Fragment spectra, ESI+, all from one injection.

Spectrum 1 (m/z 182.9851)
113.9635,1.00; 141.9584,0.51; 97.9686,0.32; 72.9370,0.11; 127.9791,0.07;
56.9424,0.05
Likely inorganic or metal-containing ion. Retention time: 368 s.

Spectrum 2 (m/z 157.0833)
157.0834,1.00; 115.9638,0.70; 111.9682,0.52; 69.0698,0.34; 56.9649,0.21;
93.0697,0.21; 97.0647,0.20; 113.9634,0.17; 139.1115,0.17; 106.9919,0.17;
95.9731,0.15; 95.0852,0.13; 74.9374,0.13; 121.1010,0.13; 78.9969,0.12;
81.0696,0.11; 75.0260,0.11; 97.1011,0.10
The ion is C6H14NaO3+. This ion alone may not settle the call. Some main peaks are unassigned, so the spectrum may be mixed. Retention time: 369 s.

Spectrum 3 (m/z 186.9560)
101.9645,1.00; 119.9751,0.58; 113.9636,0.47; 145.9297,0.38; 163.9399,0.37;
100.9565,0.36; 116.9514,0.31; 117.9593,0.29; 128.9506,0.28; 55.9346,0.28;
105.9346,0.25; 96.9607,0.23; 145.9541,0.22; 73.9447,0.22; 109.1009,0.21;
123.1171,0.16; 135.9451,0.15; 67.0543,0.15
Likely inorganic or metal-containing ion. Retention time: 369 s.

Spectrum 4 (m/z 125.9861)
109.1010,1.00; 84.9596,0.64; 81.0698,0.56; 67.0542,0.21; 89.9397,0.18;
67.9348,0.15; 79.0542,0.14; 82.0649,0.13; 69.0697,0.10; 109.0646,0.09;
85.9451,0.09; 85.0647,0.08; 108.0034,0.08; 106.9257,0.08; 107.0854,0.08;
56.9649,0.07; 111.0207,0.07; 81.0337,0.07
Not annotated. Retention time: 369 s.

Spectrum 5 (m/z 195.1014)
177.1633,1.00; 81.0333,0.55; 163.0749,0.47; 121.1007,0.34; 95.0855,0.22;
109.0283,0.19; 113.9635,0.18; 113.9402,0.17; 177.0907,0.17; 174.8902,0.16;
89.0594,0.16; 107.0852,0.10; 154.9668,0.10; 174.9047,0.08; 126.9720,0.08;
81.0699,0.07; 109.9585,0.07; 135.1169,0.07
Ion C11H15O3+, likely [M+H]+ of C11H14O3; structure open. Retention time: 369 s.
Fragment ions: m/z 177.0907 C11H13O2+; m/z 163.0749 C10H11O2+; m/z 121.1007 C9H13+; m/z 109.0283 C6H5O2+; m/z 107.0852 C8H11+; m/z 95.0855 C7H11+; m/z 81.0699 C6H9+; m/z 81.0333 C5H5O+

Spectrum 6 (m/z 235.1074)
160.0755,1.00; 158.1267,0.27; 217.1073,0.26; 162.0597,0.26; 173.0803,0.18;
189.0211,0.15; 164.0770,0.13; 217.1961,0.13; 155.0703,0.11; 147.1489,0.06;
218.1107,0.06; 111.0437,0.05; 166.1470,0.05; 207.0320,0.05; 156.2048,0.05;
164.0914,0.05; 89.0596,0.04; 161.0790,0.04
Ion C12H15N2O3+, likely [M+H]+ of C12H14N2O3; structure open. Retention time: 369 s.

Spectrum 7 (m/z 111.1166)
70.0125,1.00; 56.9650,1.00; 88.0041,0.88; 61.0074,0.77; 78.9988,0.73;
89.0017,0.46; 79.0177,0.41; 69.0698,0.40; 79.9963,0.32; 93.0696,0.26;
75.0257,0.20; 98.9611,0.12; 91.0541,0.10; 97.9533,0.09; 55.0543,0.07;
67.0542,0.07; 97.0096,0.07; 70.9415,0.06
Ion formula probably C8H15+. Possibly formed in the source. Some main peaks are unassigned, so the spectrum may be mixed. Retention time: 369 s.

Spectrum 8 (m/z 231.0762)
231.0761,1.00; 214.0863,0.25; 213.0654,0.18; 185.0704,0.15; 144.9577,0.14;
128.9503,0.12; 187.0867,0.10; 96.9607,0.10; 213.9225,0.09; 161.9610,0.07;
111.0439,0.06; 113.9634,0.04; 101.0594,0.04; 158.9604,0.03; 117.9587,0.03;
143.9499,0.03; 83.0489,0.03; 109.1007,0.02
The ion is C12H11N2O3+. Retention time: 370 s.

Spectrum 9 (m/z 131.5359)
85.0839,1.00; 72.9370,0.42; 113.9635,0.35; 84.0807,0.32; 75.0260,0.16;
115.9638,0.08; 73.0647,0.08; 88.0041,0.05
Unknown. Retention time: 371 s.

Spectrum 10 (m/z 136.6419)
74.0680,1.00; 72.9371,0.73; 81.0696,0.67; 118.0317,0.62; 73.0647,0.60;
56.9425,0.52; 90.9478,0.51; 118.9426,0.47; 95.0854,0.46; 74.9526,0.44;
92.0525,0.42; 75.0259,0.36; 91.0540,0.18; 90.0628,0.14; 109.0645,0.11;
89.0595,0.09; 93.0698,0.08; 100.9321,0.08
Unassigned. Retention time: 371 s.

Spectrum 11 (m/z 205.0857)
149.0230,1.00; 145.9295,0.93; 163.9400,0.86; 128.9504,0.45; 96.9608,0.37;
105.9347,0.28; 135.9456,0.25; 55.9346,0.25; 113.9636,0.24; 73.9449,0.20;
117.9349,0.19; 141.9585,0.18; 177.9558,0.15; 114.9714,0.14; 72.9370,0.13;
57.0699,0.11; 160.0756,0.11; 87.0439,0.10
[M+H-H2O]+ of C12H14O4; a weak lead is Monobutyl phthalate, CCCCOC(=O)c1ccccc1C(=O)O or something close to it. Some main peaks are unassigned, so the spectrum may be mixed. Retention time: 371 s.

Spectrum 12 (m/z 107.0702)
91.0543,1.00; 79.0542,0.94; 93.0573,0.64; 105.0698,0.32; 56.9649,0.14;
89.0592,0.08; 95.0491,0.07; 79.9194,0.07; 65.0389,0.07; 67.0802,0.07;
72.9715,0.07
The ion is C4H11O3+. Some main peaks are unassigned, so the spectrum may be mixed. Retention time: 372 s.

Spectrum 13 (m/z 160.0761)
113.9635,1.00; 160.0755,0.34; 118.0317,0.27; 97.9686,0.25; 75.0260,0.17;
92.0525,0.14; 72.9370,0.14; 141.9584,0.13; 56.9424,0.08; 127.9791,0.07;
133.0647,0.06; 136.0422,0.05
Ion formula probably C10H10NO+. This ion alone may not settle the call. Some main peaks are unassigned, so the spectrum may be mixed. Retention time: 373 s.

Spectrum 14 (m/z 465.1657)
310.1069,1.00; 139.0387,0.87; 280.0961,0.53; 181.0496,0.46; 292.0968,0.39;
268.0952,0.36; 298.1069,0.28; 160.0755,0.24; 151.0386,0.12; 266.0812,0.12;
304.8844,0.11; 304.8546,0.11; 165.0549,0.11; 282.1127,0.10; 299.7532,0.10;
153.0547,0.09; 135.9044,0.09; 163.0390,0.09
Ion formula probably C25H25N2O7+. Retention time: 374 s.
Fragment ions: m/z 310.1069 C18H16NO4+; m/z 298.1069 C17H16NO4+; m/z 292.0968 C18H14NO3+; m/z 282.1127 C17H16NO3+; m/z 280.0961 C17H14NO3+; m/z 268.0952 C16H14NO3+; m/z 266.0812 C16H12NO3+; m/z 181.0496 C9H9O4+; m/z 165.0549 C9H9O3+; m/z 163.0390 C9H7O3+; m/z 160.0755 C10H10NO+; m/z 153.0547 C8H9O3+; m/z 151.0386 C8H7O3+; m/z 139.0387 C7H7O3+

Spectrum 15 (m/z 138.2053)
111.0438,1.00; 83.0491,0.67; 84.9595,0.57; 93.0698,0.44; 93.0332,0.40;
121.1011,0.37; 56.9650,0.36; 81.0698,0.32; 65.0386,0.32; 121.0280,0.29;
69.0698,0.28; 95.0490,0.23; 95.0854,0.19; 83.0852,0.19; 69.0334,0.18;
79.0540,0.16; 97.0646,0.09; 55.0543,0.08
No annotation. Retention time: 375 s.

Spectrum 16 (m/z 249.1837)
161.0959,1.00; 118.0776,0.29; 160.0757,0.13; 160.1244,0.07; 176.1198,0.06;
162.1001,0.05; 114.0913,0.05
Ion C16H25O2+, likely [M+H]+ of C16H24O2; structure open. Retention time: 375 s.
Fragment ions: m/z 161.0959 C11H13O+; m/z 118.0776 C9H10+•

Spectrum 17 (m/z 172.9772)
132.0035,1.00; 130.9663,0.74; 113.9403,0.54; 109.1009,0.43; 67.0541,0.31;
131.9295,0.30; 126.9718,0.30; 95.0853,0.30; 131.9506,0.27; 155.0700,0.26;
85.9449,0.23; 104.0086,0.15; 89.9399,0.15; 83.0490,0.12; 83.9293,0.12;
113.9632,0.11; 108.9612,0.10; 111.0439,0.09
Reads as iron adduct ion (FeC4H7NO3+). Retention time: 376 s.

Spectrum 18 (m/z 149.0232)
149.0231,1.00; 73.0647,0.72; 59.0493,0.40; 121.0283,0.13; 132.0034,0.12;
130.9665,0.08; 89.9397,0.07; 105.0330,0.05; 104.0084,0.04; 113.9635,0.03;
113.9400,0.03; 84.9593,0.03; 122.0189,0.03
Ion formula probably C8H5O3+. Possibly formed in the source. Retention time: 376 s.

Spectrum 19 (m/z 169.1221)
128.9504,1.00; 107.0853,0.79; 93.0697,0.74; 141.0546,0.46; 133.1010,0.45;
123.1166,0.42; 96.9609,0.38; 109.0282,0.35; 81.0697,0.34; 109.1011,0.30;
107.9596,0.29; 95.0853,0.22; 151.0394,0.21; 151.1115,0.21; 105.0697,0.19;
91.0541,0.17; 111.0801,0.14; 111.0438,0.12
Ion C10H17O2+, likely [M+H]+ of C10H16O2; structure open. Retention time: 376 s.
Fragment ions: m/z 151.1115 C10H15O+; m/z 133.1010 C10H13+; m/z 123.1166 C9H15+; m/z 111.0801 C7H11O+; m/z 111.0438 C6H7O2+; m/z 109.1011 C8H13+; m/z 107.0853 C8H11+; m/z 105.0697 C8H9+; m/z 95.0853 C7H11+; m/z 93.0697 C7H9+; m/z 91.0541 C7H7+; m/z 81.0697 C6H9+

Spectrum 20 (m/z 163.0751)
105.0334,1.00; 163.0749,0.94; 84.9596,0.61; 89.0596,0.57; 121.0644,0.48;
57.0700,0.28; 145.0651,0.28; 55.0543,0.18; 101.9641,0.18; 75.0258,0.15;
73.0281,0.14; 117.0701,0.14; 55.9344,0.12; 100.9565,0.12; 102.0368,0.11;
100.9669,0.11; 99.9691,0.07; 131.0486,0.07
Ion C10H11O2+, likely [M+H]+ of C10H10O2; structure open. Retention time: 377 s.

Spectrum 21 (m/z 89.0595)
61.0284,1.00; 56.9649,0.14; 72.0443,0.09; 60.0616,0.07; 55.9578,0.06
[M+H]+ of C4H8O2; a weak lead is Ethyl acetate, CCOC(C)=O or something close to it. Retention time: 378 s.
Possible structures for C4H8O2 [M+H]+ (probability): Ethyl acetate, CCOC(C)=O: 0.40; something else: 0.60
Fragment ions: m/z 61.0284 C2H5O2+

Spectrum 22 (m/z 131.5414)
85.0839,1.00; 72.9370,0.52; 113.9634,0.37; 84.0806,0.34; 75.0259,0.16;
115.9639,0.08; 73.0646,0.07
No annotation. Retention time: 378 s.

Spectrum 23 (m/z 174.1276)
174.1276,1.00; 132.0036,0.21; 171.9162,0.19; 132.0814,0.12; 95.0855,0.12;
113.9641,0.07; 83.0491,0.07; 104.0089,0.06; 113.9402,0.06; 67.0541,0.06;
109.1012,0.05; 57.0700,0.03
Ion formula probably C12H16N+. This scan alone may not settle the call. Retention time: 379 s.

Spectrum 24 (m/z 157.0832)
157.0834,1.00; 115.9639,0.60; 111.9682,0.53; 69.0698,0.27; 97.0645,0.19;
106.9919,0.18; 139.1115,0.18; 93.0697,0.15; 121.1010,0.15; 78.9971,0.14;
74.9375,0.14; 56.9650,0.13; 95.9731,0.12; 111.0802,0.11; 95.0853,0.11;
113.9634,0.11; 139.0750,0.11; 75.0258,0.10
Ion formula probably C6H14NaO3+. This ion alone may not settle the call. Some main peaks are unassigned, so the spectrum may be mixed. Retention time: 379 s.

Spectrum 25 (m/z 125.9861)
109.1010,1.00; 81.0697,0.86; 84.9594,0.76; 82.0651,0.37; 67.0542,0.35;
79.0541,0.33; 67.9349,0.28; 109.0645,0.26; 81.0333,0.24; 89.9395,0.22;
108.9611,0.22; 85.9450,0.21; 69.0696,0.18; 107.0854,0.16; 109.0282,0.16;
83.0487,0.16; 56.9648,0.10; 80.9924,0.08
Not annotated. Retention time: 380 s.

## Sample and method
Organisms in the study include: Aspergillaceae sp., Meruliaceae sp.
Acquired on: Q Exactive Plus
Sample: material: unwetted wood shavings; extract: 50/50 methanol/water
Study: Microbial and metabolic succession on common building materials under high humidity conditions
Keywords: metabolomics, built environment, wood
Repository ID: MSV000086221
